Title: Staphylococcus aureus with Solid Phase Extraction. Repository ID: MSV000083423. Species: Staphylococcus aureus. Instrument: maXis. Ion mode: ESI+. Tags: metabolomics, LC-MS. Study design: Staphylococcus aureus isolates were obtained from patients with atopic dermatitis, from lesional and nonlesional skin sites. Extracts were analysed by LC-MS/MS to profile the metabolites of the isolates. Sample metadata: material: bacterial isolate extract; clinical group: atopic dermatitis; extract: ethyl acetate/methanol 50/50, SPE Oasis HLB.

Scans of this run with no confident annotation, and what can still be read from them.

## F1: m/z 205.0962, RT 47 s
146.0587, 99 "C9H8NO+ (loss of C2H5NO)"
159.0910, 38
188.0691, 999 "C11H10NO2+ (loss of NH3)"
189.0747, 191
205.0931, 228
ID: [M+H]+ of C11H12N2O2, probably Tryptophan, NC(Cc1c[nH]c2ccccc12)C(=O)O. Likely class: Indoles and derivatives. Confidence 0.78.
Candidates for C11H12N2O2 [M+H]+, with the chance of each: Tryptophan, NC(Cc1c[nH]c2ccccc12)C(=O)O (0.78); other (0.22)

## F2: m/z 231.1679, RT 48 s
86.0975, 165 "C5H12N+"
140.1077, 85 "C8H14NO+ (loss of C3H9NO2)"
231.1681, 999 "C11H23N2O3+ (precursor)"
ID: Likely formula C11H22N2O3 ([M+H]+, ion C11H23N2O3+). Likely class: Carboxylic acids and derivatives. A better scan would help confirm this. Confidence 0.80.
Candidates for C11H22N2O3 [M+H]+, with the chance of each: Leucylvaline, CC(C)CC(N)C(=O)NC(C(=O)O)C(C)C (0.30); H-Ile-Val-OH, CCC(C)C(N)C(=O)NC(C(=O)O)C(C)C (0.12); other (0.58)

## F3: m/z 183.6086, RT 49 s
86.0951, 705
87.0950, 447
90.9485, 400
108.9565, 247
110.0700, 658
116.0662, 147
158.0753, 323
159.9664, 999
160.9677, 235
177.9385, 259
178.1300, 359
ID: Reads as inorganic or metal-containing ion. A better scan would help confirm this. Confidence 0.72.

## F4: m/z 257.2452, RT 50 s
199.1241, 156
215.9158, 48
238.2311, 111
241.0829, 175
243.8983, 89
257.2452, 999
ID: Best ion formula, uncertain: C16H33O2+. A better scan would help confirm this.

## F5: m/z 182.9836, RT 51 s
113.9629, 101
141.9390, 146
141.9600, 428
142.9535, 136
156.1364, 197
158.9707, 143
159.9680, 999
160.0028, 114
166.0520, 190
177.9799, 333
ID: Reads as inorganic or metal-containing ion. Confidence 0.80.

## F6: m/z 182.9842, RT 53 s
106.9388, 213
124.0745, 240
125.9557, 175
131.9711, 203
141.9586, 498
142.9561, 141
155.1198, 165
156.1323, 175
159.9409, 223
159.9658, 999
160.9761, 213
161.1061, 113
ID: Reads as inorganic or metal-containing ion. A better scan would help confirm this. Confidence 0.78.

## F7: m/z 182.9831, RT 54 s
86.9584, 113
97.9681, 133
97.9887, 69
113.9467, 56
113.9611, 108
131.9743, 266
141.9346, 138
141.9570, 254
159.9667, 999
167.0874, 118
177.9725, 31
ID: Reads as inorganic or metal-containing ion. Confidence 0.80.

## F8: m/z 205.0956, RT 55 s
132.0792, 45 "C9H10N+ from *Cc1c[nH]c2ccccc12"
143.0807, 37
170.0637, 36
188.0682, 999 "C11H10NO2+ (loss of NH3)"
189.0741, 209
205.0955, 229 "C11H13N2O2+ (precursor)"
ID: [M+H]+ of C11H12N2O2, probably Tryptophan, NC(Cc1c[nH]c2ccccc12)C(=O)O. Confidence 0.72.
Candidates for C11H12N2O2 [M+H]+, with the chance of each: Tryptophan, NC(Cc1c[nH]c2ccccc12)C(=O)O (0.72); other (0.28)

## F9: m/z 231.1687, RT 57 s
86.0721, 70
86.0960, 397 "C5H12N+"
149.9338, 81
153.0907, 69 "C9H13O2+ (loss of C2H10N2O)"
154.9042, 31
185.1510, 160
231.1685, 999 "C11H23N2O3+ (precursor)"
ID: Likely formula C11H22N2O3 ([M+H]+, ion C11H23N2O3+). A better scan would help confirm this. Confidence 0.81.
Candidates for C11H22N2O3 [M+H]+, with the chance of each: Leucylvaline, CC(C)CC(N)C(=O)NC(C(=O)O)C(C)C (0.30); H-Ile-Val-OH, CCC(C)C(N)C(=O)NC(C(=O)O)C(C)C (0.09); other (0.61)

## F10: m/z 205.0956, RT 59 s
132.0742, 41
144.0802, 40 "C10H10N+ (loss of CH3NO2)"
146.0583, 239 "C9H8NO+ (loss of C2H5NO)"
147.0647, 40
160.0977, 44
170.0515, 53
188.0681, 999 "C11H10NO2+ (loss of NH3)"
189.0738, 194
190.0482, 48
205.0969, 430 "C11H13N2O2+ (precursor)"
ID: [M+H]+ of C11H12N2O2, probably Tryptophan, NC(Cc1c[nH]c2ccccc12)C(=O)O. Likely class: Indoles and derivatives. Confidence 0.82.
Candidates for C11H12N2O2 [M+H]+, with the chance of each: Tryptophan, NC(Cc1c[nH]c2ccccc12)C(=O)O (0.82); other (0.18)

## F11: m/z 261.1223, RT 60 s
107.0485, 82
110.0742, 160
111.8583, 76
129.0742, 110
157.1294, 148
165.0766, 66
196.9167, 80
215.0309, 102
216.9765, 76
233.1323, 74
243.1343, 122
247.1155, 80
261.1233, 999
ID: Ion formula C14H17N2O3+; adduct and structure open. A better scan would help confirm this.

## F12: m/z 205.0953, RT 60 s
116.9961, 37
118.0536, 34
159.0900, 91 "C10H11N2+ tryptophan immonium"
162.0051, 38
170.0582, 52 "C11H8NO+ (loss of H2O + NH3)"
187.1026, 52
188.0692, 999 "C11H10NO2+ (loss of NH3)"
189.0714, 170
205.0946, 217 "C11H13N2O2+ (precursor)"
ID: [M+H]+ of C11H12N2O2, probably Tryptophan, NC(Cc1c[nH]c2ccccc12)C(=O)O. Likely class: Indoles and derivatives. Confidence 0.77.
Candidates for C11H12N2O2 [M+H]+, with the chance of each: Tryptophan, NC(Cc1c[nH]c2ccccc12)C(=O)O (0.77); other (0.23)

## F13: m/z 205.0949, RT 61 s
111.0427, 34
118.0634, 50 "C8H8N+ (loss of C3H5NO2)"
132.0823, 32
146.0594, 43 "C9H8NO+ (loss of C2H5NO)"
170.0604, 68 "C11H8NO+ (loss of H2O + NH3)"
188.0682, 999 "C11H10NO2+ (loss of NH3)"
189.0365, 33
189.0719, 157
ID: Likely formula C11H12N2O2 ([M+H]+, ion C11H13N2O2+). Confidence 0.81.
Candidates for C11H12N2O2 [M+H]+, with the chance of each: 2-(1H-indol-3-ylmethylamino)acetic acid, O=C(O)CNCc1c[nH]c2ccccc12 (0.13); Tryptophan, NC(Cc1c[nH]c2ccccc12)C(=O)O (0.05); other (0.82)

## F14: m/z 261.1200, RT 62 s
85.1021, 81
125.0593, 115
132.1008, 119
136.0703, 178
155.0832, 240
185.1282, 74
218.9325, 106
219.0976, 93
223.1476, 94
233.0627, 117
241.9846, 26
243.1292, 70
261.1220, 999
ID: Best ion formula, uncertain: C14H17N2O3+. A better scan would help confirm this.

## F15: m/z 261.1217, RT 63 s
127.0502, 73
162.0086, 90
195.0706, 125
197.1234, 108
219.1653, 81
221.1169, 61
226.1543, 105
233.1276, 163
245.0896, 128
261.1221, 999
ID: Best ion formula, uncertain: C14H17N2O3+. A better scan would help confirm this.

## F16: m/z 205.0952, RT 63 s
118.0728, 54
144.0730, 31
146.0379, 38
146.0556, 101
147.0687, 35
159.0937, 43
170.0567, 75
186.0057, 31
188.0708, 999 "C11H10NO2+ (loss of NH3)"
189.0718, 110
198.9610, 36
205.0962, 207 "C11H13N2O2+ (precursor)"
ID: [M+H]+ of C11H12N2O2, probably Tryptophan, NC(Cc1c[nH]c2ccccc12)C(=O)O. Likely class: Indoles and derivatives. A better scan would help confirm this. Confidence 0.72.
Candidates for C11H12N2O2 [M+H]+, with the chance of each: Tryptophan, NC(Cc1c[nH]c2ccccc12)C(=O)O (0.72); other (0.28)
